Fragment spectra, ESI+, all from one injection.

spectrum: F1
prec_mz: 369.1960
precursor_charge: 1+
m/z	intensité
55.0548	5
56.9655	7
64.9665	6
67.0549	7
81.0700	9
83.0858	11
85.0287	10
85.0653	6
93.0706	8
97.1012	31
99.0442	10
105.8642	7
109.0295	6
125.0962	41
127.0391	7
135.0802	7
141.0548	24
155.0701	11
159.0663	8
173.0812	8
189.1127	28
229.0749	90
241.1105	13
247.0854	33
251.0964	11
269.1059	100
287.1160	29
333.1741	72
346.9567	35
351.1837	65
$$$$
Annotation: Neutral losses: 2 H2O to 333.1741. Fragments with one fitting formula: 155.0701 C8H11O3+, 141.0548 C7H9O3+, 125.0962 C8H13O+, 97.1012 C7H13+, 83.0858 C6H11+. Eluted at 4.4 min.

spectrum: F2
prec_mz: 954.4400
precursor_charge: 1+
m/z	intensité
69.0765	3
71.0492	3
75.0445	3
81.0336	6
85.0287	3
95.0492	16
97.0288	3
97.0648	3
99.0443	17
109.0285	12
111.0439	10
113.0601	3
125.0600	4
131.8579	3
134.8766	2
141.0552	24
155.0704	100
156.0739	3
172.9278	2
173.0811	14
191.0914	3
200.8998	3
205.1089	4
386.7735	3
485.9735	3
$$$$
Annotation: Fragments with one fitting formula: 173.0811 C8H13O4+, 155.0704 C8H11O3+, 141.0552 C7H9O3+, 99.0443 C5H7O2+, 95.0492 C6H7O+. Eluted at 4.4 min.

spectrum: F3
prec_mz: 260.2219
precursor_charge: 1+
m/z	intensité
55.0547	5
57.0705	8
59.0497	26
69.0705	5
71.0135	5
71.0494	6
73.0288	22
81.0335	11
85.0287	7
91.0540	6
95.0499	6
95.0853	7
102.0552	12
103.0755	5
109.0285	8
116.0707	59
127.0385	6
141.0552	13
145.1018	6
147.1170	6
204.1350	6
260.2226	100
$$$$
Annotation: Tentatively CCCCCCCCCCNC(C(=O)O)C(C)O or a related isomer (C14H29NO3, [M+H]+). This scan alone may not settle the call. Estimated probability 0.56. Eluted at 4.5 min.
Candidates for C14H29NO3 [M+H]+, with the chance of each: CCCCCCCCCCNC(C(=O)O)C(C)O 0.56; CCCCCCCCC(C)NC(C(=O)O)C(C)O 0.04; none of these 0.40

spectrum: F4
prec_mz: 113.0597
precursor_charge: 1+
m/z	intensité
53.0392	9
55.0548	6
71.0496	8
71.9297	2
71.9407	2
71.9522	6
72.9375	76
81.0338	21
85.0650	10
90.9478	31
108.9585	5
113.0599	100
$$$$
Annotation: Neutral losses: CO to 85.0650, CH4O to 81.0338, C2H2O to 71.0496, C2H4O2 to 53.0392. C6H9O2+; most likely C6H8O2 as [M+H]+. No structure assigned. Eluted at 4.4 min.

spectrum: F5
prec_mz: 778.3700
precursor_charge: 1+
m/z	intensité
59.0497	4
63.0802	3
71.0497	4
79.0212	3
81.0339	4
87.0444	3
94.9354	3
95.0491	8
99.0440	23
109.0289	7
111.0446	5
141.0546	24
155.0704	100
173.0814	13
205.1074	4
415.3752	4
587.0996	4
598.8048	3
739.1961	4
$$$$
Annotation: Tentative composition C32H60NO20+. Estimated probability 0.66. Eluted at 4.4 min.

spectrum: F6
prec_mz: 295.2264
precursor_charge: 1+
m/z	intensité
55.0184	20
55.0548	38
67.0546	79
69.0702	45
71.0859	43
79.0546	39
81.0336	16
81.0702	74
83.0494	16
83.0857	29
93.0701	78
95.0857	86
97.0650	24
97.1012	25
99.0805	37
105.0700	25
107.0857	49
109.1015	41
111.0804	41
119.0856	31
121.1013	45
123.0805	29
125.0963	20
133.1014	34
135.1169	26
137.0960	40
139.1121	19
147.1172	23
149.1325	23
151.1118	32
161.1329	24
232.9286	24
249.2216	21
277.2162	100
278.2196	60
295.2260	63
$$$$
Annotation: Neutral losses: H2O to 277.2162, CH2O2 to 249.2216. Peaks explained: 277.2162 C18H29O2+, 107.0857 C8H11+, 95.0857 C7H11+, 93.0701 C7H9+, 81.0702 C6H9+, 67.0546 C5H7+. C18H31O3+; most likely C18H30O3 as [M+H]+. No structure assigned. Estimated probability 0.96. Eluted at 4.4 min.

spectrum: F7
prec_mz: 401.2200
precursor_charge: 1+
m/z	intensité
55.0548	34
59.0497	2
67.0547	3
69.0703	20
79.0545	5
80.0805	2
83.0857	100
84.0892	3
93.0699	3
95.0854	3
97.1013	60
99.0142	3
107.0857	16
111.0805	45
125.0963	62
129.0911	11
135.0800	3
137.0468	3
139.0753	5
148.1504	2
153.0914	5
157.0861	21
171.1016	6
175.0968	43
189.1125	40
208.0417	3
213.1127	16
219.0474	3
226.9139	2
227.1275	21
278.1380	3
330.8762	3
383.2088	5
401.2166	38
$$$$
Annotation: Fragments with one fitting formula: 125.0963 C8H13O+, 111.0805 C7H11O+, 97.1013 C7H13+, 83.0857 C6H11+, 55.0548 C4H7+. Tentative formulas, best first: C21H29N4O4+ (100% of fragment height). Eluted at 4.4 min.

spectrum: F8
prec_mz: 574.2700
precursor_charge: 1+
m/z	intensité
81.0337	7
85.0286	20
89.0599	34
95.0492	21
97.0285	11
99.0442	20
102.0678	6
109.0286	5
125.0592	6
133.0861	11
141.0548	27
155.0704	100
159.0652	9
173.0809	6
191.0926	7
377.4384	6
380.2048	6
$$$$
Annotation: Tentative composition C23H44NO15+. Estimated probability 0.51. Eluted at 4.3 min.

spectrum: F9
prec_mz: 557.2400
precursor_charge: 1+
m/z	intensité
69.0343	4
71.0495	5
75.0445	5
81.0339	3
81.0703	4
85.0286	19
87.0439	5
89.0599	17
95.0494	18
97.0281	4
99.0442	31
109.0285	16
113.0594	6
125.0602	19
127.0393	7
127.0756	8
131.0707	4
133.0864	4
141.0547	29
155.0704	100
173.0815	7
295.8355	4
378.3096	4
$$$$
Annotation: Fragments with one fitting formula: 155.0704 C8H11O3+, 141.0547 C7H9O3+, 125.0602 C7H9O2+, 99.0442 C5H7O2+, 85.0286 C4H5O2+. Tentative formulas, best first: C30H37O10+ (94% of fragment height). Eluted at 4.5 min.

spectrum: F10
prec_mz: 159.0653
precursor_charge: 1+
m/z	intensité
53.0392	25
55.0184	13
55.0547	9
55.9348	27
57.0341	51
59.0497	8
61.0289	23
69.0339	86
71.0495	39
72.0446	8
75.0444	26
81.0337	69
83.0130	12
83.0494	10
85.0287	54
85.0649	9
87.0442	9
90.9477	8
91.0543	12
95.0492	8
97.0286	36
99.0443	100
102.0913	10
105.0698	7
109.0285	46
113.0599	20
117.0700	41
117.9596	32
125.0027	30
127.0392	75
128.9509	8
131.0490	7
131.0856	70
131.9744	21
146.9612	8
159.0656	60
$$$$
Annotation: Neutral losses: CH4O to 127.0392, CH2O2 to 113.0599, C2H4O2 to 99.0443. Fragment formulas: 127.0392 C6H7O3+, 99.0443 C5H7O2+, 85.0287 C4H5O2+, 81.0337 C5H5O+, 69.0339 C4H5O+, 57.0341 C3H5O+. C7H11O4+; most likely C7H10O4 as [M+H]+. No structure assigned. Estimated probability 0.74. Eluted at 4.4 min.

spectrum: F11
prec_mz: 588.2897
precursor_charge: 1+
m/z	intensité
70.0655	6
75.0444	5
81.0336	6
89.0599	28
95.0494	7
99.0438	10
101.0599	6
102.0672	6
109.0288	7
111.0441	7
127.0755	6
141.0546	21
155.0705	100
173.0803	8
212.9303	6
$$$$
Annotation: Peaks explained: 155.0705 C8H11O3+, 89.0599 C4H9O2+. Tentative composition C24H46NO15+. Estimated probability 0.67. Eluted at 4.4 min.

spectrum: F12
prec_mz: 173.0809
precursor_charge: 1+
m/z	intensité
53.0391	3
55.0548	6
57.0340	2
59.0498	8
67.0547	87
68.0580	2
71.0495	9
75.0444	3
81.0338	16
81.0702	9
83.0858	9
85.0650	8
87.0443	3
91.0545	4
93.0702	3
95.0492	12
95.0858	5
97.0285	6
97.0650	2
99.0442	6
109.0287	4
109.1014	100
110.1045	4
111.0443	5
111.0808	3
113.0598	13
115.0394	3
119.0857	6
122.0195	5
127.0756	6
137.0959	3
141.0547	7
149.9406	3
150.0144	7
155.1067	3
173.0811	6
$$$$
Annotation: Neutral losses: C2H4O2 to 113.0598. Ion formula C8H13O4+; adduct and structure open. Estimated probability 1.00. Eluted at 4.4 min.

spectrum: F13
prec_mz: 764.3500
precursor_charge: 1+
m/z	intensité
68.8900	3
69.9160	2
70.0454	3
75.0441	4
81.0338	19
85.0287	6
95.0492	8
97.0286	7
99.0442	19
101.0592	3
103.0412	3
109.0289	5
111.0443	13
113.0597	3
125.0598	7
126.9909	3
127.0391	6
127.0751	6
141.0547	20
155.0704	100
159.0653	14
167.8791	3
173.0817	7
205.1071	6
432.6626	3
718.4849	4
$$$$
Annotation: Fragments with one fitting formula: 155.0704 C8H11O3+, 141.0547 C7H9O3+, 111.0443 C6H7O2+, 99.0442 C5H7O2+, 81.0338 C5H5O+. Eluted at 4.4 min.

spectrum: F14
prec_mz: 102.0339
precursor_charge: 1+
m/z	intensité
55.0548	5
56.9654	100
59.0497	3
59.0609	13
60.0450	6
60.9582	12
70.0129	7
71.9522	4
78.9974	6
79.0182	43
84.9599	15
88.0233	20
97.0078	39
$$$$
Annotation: Not annotated. Eluted at 4.4 min.

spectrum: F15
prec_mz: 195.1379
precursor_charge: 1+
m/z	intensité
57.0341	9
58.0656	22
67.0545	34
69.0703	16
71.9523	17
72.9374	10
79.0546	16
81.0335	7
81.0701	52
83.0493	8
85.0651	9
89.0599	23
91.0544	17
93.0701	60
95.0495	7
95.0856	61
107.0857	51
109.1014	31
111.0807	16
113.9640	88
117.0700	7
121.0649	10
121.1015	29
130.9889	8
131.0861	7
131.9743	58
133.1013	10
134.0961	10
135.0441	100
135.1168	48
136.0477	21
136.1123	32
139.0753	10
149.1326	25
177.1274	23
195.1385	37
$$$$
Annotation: Neutral losses: H2O to 177.1274, CH2O2 to 149.1326, C4H8 to 139.0753, C2H4O2 to 135.1168. Ion formula C12H19O2+; adduct and structure open. Estimated probability 1.00. Eluted at 4.4 min.

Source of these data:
Species: Homo sapiens
MS platform: Q Exactive
Run details: material: saliva; extract: 80% methanol; time: waking
Dataset: SEED - Saliva Dataset
